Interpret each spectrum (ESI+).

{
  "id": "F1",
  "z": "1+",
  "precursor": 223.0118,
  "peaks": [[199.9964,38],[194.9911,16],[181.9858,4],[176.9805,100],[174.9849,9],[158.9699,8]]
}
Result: Likely metal adduct ion. Retention time: 8.5 min.

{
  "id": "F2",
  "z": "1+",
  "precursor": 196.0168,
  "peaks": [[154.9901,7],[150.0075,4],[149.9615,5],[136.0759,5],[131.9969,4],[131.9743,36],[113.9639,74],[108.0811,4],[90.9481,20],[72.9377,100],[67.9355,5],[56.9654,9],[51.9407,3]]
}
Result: Likely inorganic or metal-containing ion. Retention time: 8.5 min.

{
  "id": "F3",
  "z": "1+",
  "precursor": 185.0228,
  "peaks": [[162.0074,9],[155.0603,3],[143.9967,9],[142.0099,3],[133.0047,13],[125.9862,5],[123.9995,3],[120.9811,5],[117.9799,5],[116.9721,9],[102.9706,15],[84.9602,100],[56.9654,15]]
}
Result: Probably not a sample metabolite as such: calcium adduct ion, CaC5H9N2O3+. Retention time: 8.5 min.

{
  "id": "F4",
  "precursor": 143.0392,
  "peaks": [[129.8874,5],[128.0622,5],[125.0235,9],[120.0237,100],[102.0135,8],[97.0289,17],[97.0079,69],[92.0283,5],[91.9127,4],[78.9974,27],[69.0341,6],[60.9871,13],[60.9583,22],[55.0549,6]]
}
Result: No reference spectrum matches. Formula: undetermined. Small ions: 69.0341 C4H5O+, 55.0549 C4H7+. Retention time: 8.5 min.

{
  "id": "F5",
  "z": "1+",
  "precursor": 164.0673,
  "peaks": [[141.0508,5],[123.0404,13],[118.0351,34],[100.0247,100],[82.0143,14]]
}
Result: Probably not a sample metabolite as such: magnesium adduct ion, MgC6H10N3O+. Retention time: 8.5 min.

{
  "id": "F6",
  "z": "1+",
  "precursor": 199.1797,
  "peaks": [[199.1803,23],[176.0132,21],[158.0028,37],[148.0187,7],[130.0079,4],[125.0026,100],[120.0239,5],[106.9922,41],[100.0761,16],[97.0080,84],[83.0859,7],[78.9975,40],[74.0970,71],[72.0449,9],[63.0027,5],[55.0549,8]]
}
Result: Ion C11H23N2O+, likely [M+H]+ of C11H22N2O; structure open. Much of the strong signal is not assigned to this ion. Retention time: 8.5 min.

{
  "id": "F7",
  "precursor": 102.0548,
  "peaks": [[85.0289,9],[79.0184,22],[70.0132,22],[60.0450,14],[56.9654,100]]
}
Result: Ion formula probably C4H8NO2+. Much of the strong signal is not assigned to this ion. Retention time: 8.5 min.

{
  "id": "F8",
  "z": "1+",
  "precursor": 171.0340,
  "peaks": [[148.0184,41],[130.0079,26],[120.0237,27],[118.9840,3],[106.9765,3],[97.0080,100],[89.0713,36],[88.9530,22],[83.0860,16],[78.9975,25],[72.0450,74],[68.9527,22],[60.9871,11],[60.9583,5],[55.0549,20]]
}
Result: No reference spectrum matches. Formula: undetermined. Small ions: 55.0549 C4H7+. Retention time: 8.5 min.

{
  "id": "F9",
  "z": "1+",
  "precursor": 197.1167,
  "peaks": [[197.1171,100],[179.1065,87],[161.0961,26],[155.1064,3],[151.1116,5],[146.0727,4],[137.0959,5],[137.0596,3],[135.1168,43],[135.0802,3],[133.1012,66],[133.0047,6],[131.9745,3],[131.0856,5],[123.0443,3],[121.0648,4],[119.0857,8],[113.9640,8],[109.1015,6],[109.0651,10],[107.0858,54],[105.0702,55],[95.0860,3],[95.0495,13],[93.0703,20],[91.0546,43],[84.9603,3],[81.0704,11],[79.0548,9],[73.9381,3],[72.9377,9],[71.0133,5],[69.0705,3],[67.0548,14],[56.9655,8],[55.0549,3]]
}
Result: Tentatively Loliolide, CC1(C)CC(O)CC2(C)OC(=O)C=C12 or a related isomer (C11H16O3, [M+H]+). Retention time: 8.5 min.
Candidates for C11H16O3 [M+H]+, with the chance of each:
  Loliolide, CC1(C)CC(O)CC2(C)OC(=O)C=C12 (45%)
  8-ethyl-9-hydroxy-4-oxatricyclo[5.2.1.02,6]decan-3-one, CCC1C(O)C2CC1C1COC(=O)C21 (6%)
  9-ethyl-8-hydroxy-4-oxatricyclo[5.2.1.02,6]decan-3-one, CCC1C(O)C2CC1C1C(=O)OCC21 (5%)
  8-hydroxy-5,5-dimethyl-4-oxatricyclo[5.2.1.02,6]decan-3-one, CC1(C)OC(=O)C2C3CC(O)C(C3)C21 (4%)
  not listed (40%)
Peaks:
  67.0548 = C5H7+
  71.0133 = C3H3O2+
  79.0548 = C6H7+
  81.0704 = C6H9+
  91.0546 = C7H7+
  93.0703 = C7H9+
  95.0495 = C6H7O+
  105.0702 = C8H9+
  107.0858 = C8H11+
  109.0651 = C7H9O+
  109.1015 = C8H13+
  119.0857 = C9H11+
  121.0648 = C8H9O+
  131.0856 = C10H11+
  133.1012 = C10H13+
  135.1168 = C10H15+
  137.0596 = C8H9O2+
  137.0959 = C9H13O+
  151.1116 = C10H15O+
  161.0961 = C11H13O+
  179.1065 = C11H15O2+
  197.1171 = C11H17O3+ precursor

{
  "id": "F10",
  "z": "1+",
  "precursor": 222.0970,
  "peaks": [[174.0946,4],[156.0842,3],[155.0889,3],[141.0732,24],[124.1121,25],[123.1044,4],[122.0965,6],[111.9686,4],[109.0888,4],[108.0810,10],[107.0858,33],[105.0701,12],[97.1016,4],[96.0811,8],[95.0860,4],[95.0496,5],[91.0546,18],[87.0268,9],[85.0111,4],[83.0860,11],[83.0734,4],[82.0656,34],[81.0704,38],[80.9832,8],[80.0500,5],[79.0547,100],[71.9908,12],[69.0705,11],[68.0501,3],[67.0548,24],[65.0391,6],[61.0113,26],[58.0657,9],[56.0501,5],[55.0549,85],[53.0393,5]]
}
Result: Ion formula probably C9H20NOS2+. Retention time: 8.5 min.
Candidates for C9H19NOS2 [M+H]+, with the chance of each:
  N-hydroxy-8-methylsulfanyloctanethioamide, CSCCCCCCCC(S)=NO (in silico) (12%)
  not listed (88%)
Peaks:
  53.0393 = C4H5+
  55.0549 = C4H7+
  56.0501 = C3H6N+
  58.0657 = C3H8N+
  61.0113 = C2H5S+
  65.0391 = C5H5+
  67.0548 = C5H7+
  69.0705 = C5H9+
  71.9908 = C2H2NS+
  79.0547 = C6H7+
  80.0500 = C5H6N+
  80.9832 = CH5S2+
  81.0704 = C6H9+
  82.0656 = C5H8N+
  83.0860 = C6H11+
  87.0268 = C4H7S+
  91.0546 = C7H7+
  95.0496 = C6H7O+
  95.0860 = C7H11+
  96.0811 = C6H10N+
  105.0701 = C8H9+
  107.0858 = C8H11+
  108.0810 = C7H10N+
  122.0965 = C8H12N+
  124.1121 = C8H14N+
  141.0732 = C8H13S+
  174.0946 = C8H16NOS+

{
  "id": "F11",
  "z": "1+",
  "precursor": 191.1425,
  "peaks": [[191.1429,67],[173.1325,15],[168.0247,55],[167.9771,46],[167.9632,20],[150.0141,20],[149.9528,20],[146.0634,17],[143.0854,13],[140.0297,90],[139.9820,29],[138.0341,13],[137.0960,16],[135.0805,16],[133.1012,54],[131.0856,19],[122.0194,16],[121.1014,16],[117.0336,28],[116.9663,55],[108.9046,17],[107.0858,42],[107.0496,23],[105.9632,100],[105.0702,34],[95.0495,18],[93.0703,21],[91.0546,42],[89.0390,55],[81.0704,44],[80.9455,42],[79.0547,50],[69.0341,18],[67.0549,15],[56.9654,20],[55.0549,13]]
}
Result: Ion formula probably C13H19O+. Retention time: 8.5 min.

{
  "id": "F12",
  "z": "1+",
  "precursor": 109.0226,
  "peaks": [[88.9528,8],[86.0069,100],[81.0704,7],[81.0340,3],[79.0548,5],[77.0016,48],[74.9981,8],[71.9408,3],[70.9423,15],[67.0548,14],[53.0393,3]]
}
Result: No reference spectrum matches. Formula: undetermined. Retention time: 8.5 min.

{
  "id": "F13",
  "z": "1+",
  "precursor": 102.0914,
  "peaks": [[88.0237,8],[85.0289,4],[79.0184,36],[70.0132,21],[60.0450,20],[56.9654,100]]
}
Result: Ion formula probably C5H12NO+. The call may need more than this one scan. Much of the strong signal is not assigned to this ion. Retention time: 8.6 min.

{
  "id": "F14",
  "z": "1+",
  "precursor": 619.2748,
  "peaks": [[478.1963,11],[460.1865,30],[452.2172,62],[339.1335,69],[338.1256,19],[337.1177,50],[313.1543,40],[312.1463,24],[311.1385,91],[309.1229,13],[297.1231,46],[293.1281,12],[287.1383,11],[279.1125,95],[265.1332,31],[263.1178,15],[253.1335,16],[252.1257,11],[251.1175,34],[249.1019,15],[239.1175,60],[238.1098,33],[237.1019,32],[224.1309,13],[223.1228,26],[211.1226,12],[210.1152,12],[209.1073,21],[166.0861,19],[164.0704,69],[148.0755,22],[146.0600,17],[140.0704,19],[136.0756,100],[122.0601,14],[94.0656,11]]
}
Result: Ion formula probably C33H39N4O8+. Retention time: 8.6 min.
Peaks:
  94.0656 = C6H8N+
  122.0601 = C7H8NO+
  136.0756 = C8H10NO+
  140.0704 = C7H10NO2+
  146.0600 = C9H8NO+
  148.0755 = C9H10NO+
  164.0704 = C9H10NO2+
  166.0861 = C9H12NO2+
  209.1073 = C14H13N2+
  210.1152 = C14H14N2+•
  211.1226 = C14H15N2+
  223.1228 = C15H15N2+
  224.1309 = C15H16N2+•
  237.1019 = C15H13N2O+
  238.1098 = C15H14N2O+•
  249.1019 = C16H13N2O+
  251.1175 = C16H15N2O+
  252.1257 = C16H16N2O+•
  253.1335 = C16H17N2O+
  263.1178 = C17H15N2O+
  265.1332 = C17H17N2O+
  279.1125 = C17H15N2O2+
  287.1383 = C13H21NO6+•
  293.1281 = C18H17N2O2+
  297.1231 = C17H17N2O3+
  309.1229 = C15H19NO6+•
  311.1385 = C18H19N2O3+
  312.1463 = C15H22NO6+
  313.1543 = C18H21N2O3+
  337.1177 = C16H19NO7+•
  338.1256 = C16H20NO7+
  339.1335 = C19H19N2O4+
  452.2172 = C22H32N2O8+•
  460.1865 = C26H26N3O5+

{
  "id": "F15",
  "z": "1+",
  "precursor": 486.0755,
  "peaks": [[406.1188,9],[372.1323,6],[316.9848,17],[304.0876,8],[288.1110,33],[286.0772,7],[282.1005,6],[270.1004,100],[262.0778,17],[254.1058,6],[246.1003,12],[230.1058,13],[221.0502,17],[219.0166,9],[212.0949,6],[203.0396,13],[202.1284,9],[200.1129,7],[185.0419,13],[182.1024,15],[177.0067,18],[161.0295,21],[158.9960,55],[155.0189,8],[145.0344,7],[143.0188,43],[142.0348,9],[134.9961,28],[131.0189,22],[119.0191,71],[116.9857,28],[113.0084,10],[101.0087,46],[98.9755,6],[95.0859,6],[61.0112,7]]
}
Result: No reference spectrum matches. Formula: undetermined. Small ions: 95.0859 C7H11+. Retention time: 8.6 min.

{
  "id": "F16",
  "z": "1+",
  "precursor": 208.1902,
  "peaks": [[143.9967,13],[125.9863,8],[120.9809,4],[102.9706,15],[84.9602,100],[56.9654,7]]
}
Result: Ion formula probably C10H26NO3+. The call may need more than this one scan. Much of the strong signal is not assigned to this ion. Retention time: 8.6 min.

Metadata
Organism or sample type: Arabidopsis thaliana
MS platform: Q Exactive
Setting: ambient light
Time: 6 h after wounding
Genotype: wild type (Col)
Treatment: wounding
Extract: methanol-water (1:1)
Material: leaves
Method: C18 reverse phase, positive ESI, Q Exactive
Title: Athaliana WT mutant 0-6h positive mode
Repository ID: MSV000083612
